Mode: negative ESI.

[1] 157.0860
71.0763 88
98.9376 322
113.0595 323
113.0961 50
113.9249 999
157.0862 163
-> Likely inorganic or metal-containing ion. Estimated probability 0.80. The spectrum may be mixed. Elutes at 25.2 min. Collision energy 21.5.

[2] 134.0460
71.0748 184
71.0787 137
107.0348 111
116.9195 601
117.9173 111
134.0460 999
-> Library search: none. Formula: undetermined. The spectrum may be mixed. Elutes at 25.2 min. Collision energy 21.5.

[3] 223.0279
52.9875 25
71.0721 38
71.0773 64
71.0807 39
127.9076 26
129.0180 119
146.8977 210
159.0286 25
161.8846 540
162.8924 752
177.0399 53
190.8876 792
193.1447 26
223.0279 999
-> Likely inorganic or metal-containing ion. Estimated probability 0.80. The spectrum may be mixed. Elutes at 25.3 min. Collision energy 21.5.

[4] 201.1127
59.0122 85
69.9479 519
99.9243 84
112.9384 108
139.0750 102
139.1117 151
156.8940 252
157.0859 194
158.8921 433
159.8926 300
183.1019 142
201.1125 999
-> The ion is C10H17O4-. The spectrum may be mixed. Elutes at 26.3 min. Collision energy 21.5.

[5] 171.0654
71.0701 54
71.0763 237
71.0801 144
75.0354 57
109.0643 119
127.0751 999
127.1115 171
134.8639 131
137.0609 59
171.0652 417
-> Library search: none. Formula: undetermined. Precursor loses CO2 to 127.0751. The spectrum may be mixed. Elutes at 26.6 min. Collision energy 21.5.

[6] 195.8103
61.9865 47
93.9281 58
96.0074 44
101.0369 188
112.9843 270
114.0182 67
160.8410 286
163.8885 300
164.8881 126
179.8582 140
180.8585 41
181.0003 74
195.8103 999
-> Likely inorganic or metal-containing ion. Estimated probability 0.80. The spectrum may be mixed. Elutes at 26.7 min. Collision energy 21.5.

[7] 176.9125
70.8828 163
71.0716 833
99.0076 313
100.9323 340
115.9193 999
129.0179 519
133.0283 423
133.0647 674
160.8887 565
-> Likely inorganic or metal-containing ion. A better scan would help confirm this. Estimated probability 0.78. The spectrum may be mixed. Elutes at 26.7 min. Collision energy 21.5.

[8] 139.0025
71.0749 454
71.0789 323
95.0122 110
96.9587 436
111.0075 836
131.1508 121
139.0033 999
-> Likely inorganic or metal-containing ion. A better scan would help confirm this. Estimated probability 0.78. The spectrum may be mixed. Elutes at 26.7 min. Collision energy 21.5.

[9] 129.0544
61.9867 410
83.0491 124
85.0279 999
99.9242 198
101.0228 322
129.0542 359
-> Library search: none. Formula: undetermined. Precursor loses C2H4 to 101.0228. The spectrum may be mixed. Elutes at 27.1 min. Collision energy 21.5.

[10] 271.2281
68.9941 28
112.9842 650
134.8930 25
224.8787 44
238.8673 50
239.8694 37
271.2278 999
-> Ion formula probably C16H31O3-. A better scan would help confirm this. The spectrum may be mixed. Elutes at 27.8 min. Collision energy 21.5.

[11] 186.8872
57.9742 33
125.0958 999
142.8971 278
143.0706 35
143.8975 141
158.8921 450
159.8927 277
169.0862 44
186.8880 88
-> Likely inorganic or metal-containing ion. Estimated probability 0.80. The spectrum may be mixed. Elutes at 28.6 min. Collision energy 21.5.

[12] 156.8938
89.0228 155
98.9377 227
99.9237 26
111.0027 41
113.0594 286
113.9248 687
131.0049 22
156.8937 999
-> Likely inorganic or metal-containing ion. Estimated probability 0.80. The spectrum may be mixed. Elutes at 29.3 min. Collision energy 21.5.

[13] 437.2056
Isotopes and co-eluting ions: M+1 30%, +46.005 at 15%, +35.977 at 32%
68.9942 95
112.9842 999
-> Ion formula probably C23H30N2NaO5-. Another ion of the same compound would help confirm this. Elutes at 29.8 min. Collision energy 21.5.

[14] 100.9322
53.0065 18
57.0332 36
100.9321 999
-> Likely inorganic or metal-containing ion. A better scan would help confirm this. Estimated probability 0.78. Elutes at 30.3 min. Collision energy 21.5.

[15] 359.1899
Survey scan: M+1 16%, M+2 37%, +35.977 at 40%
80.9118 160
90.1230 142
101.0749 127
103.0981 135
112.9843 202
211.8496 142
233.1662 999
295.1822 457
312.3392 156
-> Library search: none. Ranked ion formulas (unconfirmed): C21H28ClN2O- (38% of fragment height). The first would be C21H29ClN2O as [M-H]-. If C21H28ClN2O-: fragments: 295.1822 C19H23N2O-, 233.1662 C14H21N2O-. Elutes at 30.9 min. Collision energy 21.5.

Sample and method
Source: Solanum lycopersicum
Instrument: Thermo Q Exactive Plus Orbitrap
Extract: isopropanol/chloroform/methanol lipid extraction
Treatment: control (no waterlogging)
Strain: Moneymaker
Material: roots
Method: C30 reversed phase, negative mode
This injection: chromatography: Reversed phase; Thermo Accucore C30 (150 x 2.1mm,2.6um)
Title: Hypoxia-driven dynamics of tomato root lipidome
